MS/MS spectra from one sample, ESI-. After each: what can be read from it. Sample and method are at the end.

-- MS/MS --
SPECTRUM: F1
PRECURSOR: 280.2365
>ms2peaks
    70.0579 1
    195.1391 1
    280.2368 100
Ion formula C18H31O2-; adduct and structure open. The selected precursor is its M+1 isotope peak. tR 0.5 min. Energy setting: 28.

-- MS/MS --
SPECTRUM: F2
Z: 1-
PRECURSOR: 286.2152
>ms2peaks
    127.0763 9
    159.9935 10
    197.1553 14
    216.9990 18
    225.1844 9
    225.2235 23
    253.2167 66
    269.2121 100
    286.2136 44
Likely magnesium adduct ion: MgC18H30O-. tR 0.5 min. Energy setting: 28.

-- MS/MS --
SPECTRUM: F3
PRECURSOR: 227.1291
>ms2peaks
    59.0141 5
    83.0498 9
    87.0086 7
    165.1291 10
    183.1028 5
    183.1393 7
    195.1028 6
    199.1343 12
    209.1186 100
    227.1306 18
C12H19O4-; most likely C12H20O4 as [M-H]-. No structure assigned. The spectrum may be mixed. tR 0.5 min. Energy setting: 28.
Fragment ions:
59.0141 = C2H3O2- (loss of C10H16O2)
83.0498 = C5H7O- (loss of C7H12O3)
87.0086 = C3H3O3- (loss of C9H16O)
165.1291 = C11H17O- (loss of CH2O3)
183.1028 = C10H15O3- (loss of C2H4O)
183.1393 = C11H19O2- (loss of CO2)
195.1028 = C11H15O3- (loss of CH4O)
199.1343 = C11H19O3- (loss of CO)
209.1186 = C12H17O3- (loss of H2O)
227.1306 = C12H19O4- (precursor)

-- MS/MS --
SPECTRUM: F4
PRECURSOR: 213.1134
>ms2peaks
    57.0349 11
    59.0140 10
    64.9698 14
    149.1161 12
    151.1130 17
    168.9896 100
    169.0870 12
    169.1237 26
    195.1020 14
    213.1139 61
Ion formula C11H17O4-; adduct and structure open. The spectrum may be mixed. tR 0.5 min. Energy setting: 28.

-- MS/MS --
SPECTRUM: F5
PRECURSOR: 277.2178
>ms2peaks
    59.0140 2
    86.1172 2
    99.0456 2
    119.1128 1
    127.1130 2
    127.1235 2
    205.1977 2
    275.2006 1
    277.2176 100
C18H29O2-; most likely C18H30O2 as [M-H]-. No structure assigned. tR 0.5 min. Energy setting: 28.

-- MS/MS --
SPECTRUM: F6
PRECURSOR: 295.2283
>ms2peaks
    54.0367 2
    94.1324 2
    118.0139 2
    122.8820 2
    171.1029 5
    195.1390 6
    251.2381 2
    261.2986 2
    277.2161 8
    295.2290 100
Ion formula C18H31O3-; adduct and structure open. A better scan would help confirm this. tR 0.5 min. Energy setting: 28.

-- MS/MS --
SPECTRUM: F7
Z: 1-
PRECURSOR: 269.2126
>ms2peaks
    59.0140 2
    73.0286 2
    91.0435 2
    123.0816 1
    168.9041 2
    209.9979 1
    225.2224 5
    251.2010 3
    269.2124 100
C16H29O3-; most likely C16H30O3 as [M-H]-. No structure assigned. tR 0.6 min. Energy setting: 28.
Fragment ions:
59.0140 = C2H3O2-
123.0816 = C8H11O- (loss of C8H18O2)
225.2224 = C15H29O- (loss of CO2)
251.2010 = C16H27O2- (loss of H2O)
269.2124 = C16H29O3- (precursor)
Ranked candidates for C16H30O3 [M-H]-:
16-oxohexadecanoic acid, O=CCCCCCCCCCCCCCCC(=O)O (0.19)
9-Oxohexadecanoic acid, CCCCCCCC(=O)CCCCCCCC(=O)O (0.06)
14-oxohexadecanoic acid, CCC(=O)CCCCCCCCCCCCC(=O)O (0.04)
11-Oxohexadecanoic acid, CCCCCC(=O)CCCCCCCCCC(=O)O (0.04)
something else (0.67)

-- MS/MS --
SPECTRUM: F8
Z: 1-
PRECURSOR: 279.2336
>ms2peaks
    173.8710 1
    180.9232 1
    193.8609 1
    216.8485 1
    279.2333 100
Best ion formula, uncertain: C18H31O2-. May be an in-source fragment. tR 0.6 min. Energy setting: 28.

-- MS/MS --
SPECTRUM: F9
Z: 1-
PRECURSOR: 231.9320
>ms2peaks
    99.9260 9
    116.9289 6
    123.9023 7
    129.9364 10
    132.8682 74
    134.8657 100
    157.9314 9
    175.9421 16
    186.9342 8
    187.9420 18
Reads as inorganic or metal-containing ion. tR 0.6 min. Energy setting: 28.

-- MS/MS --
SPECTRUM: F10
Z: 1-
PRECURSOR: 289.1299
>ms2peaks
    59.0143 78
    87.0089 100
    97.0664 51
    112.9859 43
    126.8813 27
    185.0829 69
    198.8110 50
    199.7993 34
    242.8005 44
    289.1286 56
Best ion formula, uncertain: C13H21O7-. tR 0.6 min. Energy setting: 28.
Fragment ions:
59.0143 = C2H3O2-
87.0089 = C3H3O3-
97.0664 = C6H9O- (loss of C7H12O6)
185.0829 = C9H13O4- (loss of C4H8O3)
289.1286 = C13H21O7- (precursor)

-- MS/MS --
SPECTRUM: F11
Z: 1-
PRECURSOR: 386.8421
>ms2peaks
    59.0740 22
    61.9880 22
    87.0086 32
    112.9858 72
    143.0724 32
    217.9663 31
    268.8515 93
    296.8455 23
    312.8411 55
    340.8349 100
Reads as inorganic or metal-containing ion. The spectrum may be mixed. tR 0.6 min. Energy setting: 28.

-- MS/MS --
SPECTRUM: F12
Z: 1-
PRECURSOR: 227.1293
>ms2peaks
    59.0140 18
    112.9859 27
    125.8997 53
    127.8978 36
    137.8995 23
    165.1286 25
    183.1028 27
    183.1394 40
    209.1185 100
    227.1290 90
C12H19O4-; most likely C12H20O4 as [M-H]-. No structure assigned. The spectrum may be mixed. tR 0.7 min. Energy setting: 28.
Fragment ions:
59.0140 = C2H3O2- (loss of C10H16O2)
165.1286 = C11H17O- (loss of CH2O3)
183.1028 = C10H15O3- (loss of C2H4O)
183.1394 = C11H19O2- (loss of CO2)
209.1185 = C12H17O3- (loss of H2O)
227.1290 = C12H19O4- (precursor)

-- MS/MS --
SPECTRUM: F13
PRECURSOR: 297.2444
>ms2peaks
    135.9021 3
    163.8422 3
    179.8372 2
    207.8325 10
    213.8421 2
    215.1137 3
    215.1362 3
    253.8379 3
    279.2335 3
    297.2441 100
Best ion formula, uncertain: C18H33O3-. tR 0.7 min. Energy setting: 28.

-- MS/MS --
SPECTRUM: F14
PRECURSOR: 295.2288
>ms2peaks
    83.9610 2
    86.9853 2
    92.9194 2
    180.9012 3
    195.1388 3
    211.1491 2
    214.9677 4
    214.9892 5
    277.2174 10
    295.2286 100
Ion formula C18H31O3-; adduct and structure open. tR 0.7 min. Energy setting: 28.

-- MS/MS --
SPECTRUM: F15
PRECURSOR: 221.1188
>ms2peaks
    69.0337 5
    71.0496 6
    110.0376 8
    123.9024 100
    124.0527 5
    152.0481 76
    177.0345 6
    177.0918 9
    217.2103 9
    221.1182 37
Ion formula C13H17O3-; adduct and structure open. tR 0.7 min. Energy setting: 28.

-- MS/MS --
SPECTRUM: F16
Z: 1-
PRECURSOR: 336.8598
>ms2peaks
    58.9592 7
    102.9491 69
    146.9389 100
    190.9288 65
Reads as inorganic or metal-containing ion. tR 0.7 min. Energy setting: 28.

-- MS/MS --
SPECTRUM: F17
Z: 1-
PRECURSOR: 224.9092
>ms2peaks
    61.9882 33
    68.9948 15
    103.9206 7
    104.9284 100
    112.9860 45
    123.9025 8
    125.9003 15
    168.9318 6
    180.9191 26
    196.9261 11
Reads as inorganic or metal-containing ion. The spectrum may be mixed. tR 0.7 min. Energy setting: 28.

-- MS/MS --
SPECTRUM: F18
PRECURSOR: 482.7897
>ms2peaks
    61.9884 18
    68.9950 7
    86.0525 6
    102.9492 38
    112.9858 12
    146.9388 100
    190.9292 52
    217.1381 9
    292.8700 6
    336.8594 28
Reads as inorganic or metal-containing ion. tR 0.7 min. Energy setting: 28.

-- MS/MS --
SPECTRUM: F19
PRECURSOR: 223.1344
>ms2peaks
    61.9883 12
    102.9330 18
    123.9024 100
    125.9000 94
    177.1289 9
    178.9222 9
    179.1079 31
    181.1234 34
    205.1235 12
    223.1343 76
Ion formula C13H19O3-; adduct and structure open. Some main peaks are unassigned, so the spectrum may be mixed. The spectrum may be mixed. tR 0.7 min. Energy setting: 28.

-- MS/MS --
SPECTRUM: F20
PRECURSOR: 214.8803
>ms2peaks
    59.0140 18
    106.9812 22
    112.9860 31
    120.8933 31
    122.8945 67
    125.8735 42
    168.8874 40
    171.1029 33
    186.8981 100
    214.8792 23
Reads as inorganic or metal-containing ion. A better scan would help confirm this. The spectrum may be mixed. tR 0.7 min. Energy setting: 28.

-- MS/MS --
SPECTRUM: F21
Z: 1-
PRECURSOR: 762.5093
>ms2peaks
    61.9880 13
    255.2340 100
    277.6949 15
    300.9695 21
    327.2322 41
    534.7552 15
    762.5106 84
Best ion formula, uncertain: C43H73NO8P-. Class: Glycerophospholipids. tR 0.8 min. Energy setting: 28.
Fragment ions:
255.2340 = C16H31O2-
762.5106 = C43H73NO8P- (precursor)

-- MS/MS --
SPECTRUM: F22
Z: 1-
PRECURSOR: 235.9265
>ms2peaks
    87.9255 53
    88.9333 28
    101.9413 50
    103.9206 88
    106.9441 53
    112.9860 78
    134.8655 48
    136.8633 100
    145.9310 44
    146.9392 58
Reads as inorganic or metal-containing ion. tR 0.8 min. Energy setting: 28.

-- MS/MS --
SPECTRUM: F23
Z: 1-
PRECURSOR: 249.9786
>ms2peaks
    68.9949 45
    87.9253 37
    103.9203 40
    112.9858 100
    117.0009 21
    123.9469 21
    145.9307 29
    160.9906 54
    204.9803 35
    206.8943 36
Reads as inorganic or metal-containing ion. tR 0.8 min. Energy setting: 28.

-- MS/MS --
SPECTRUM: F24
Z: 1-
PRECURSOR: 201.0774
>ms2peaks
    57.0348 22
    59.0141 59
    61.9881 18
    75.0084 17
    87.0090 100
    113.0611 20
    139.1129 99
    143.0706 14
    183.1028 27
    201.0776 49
Ion formula C9H13O5-; adduct and structure open. A better scan would help confirm this. The spectrum may be mixed. tR 0.8 min. Energy setting: 28.
Fragment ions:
57.0348 = C3H5O- (loss of C6H8O4)
59.0141 = C2H3O2- (loss of C7H10O3)
75.0084 = C2H3O3- (loss of C7H10O2)
87.0090 = C3H3O3- (loss of C6H10O2)
113.0611 = C6H9O2- (loss of C3H4O3)
143.0706 = C7H11O3- (loss of C2H2O2)
201.0776 = C9H13O5- (precursor)

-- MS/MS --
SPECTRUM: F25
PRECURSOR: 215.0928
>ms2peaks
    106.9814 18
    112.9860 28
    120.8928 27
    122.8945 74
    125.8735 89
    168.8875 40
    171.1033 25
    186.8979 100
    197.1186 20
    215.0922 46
Best ion formula, uncertain: C10H15O5-. This spectrum alone may not be enough to confirm it. The spectrum may be mixed. tR 0.8 min. Energy setting: 28.

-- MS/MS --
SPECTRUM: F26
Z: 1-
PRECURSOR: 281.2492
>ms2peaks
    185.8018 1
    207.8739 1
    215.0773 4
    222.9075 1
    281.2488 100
Ion formula C18H33O2-; adduct and structure open. tR 0.8 min. Energy setting: 28.

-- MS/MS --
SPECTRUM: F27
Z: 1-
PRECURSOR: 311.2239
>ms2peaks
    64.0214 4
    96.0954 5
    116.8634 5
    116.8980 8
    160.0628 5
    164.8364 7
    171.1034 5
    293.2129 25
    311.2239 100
Best ion formula, uncertain: C18H31O4-. A better scan would help confirm this. tR 0.8 min. Energy setting: 28.
Fragment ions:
171.1034 = C9H15O3- (loss of C9H16O)
293.2129 = C18H29O3- (loss of H2O)
311.2239 = C18H31O4- (precursor)

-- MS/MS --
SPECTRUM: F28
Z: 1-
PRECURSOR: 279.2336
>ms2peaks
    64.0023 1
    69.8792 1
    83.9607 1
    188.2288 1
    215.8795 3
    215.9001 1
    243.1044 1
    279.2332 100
Best ion formula, uncertain: C18H31O2-. tR 0.8 min. Energy setting: 28.

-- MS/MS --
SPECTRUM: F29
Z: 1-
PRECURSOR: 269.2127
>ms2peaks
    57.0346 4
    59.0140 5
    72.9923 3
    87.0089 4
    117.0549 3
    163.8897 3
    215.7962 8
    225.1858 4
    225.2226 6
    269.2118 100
Best ion formula, uncertain: C16H29O3-. tR 0.8 min. Energy setting: 28.
Fragment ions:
57.0346 = C3H5O-
59.0140 = C2H3O2-
72.9923 = C2HO3- (loss of C14H28)
87.0089 = C3H3O3- (loss of C13H26)
225.1858 = C14H25O2- (loss of C2H4O)
225.2226 = C15H29O- (loss of CO2)
269.2118 = C16H29O3- (precursor)
Ranked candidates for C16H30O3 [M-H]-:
3-oxopalmitic acid, CCCCCCCCCCCCCC(=O)CC(=O)O (0.12)
something else (0.88)

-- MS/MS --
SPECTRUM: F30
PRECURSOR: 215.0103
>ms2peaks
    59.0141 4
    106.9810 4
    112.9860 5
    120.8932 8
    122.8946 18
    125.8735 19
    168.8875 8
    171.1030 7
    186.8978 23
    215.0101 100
Fragments with one fitting formula: 59.0141 C2H3O2-. No formula scored well. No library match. The spectrum may be mixed. tR 0.8 min. Energy setting: 28.

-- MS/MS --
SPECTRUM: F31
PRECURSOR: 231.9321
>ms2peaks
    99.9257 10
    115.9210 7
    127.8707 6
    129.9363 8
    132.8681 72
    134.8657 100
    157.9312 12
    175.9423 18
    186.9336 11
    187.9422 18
Reads as inorganic or metal-containing ion. tR 0.8 min. Energy setting: 28.

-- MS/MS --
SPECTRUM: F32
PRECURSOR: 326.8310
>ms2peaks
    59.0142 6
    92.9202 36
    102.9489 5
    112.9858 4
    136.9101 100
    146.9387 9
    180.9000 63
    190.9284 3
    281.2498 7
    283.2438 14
Reads as inorganic or metal-containing ion. The spectrum may be mixed. tR 0.8 min. Energy setting: 28.

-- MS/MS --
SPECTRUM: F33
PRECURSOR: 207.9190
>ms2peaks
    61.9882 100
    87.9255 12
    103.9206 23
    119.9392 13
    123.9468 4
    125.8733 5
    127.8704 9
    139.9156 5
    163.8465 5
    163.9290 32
Reads as inorganic or metal-containing ion. tR 0.8 min. Energy setting: 28.

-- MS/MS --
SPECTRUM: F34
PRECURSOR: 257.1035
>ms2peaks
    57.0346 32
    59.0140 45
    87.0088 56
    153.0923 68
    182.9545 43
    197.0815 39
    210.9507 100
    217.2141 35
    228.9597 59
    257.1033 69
Best ion formula, uncertain: C12H17O6-. The spectrum may be mixed. tR 0.8 min. Energy setting: 28.

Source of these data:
Sample origin: Mus musculus
Mass spectrometer: Thermo Q Exactive HF hybrid Orbitrap
Study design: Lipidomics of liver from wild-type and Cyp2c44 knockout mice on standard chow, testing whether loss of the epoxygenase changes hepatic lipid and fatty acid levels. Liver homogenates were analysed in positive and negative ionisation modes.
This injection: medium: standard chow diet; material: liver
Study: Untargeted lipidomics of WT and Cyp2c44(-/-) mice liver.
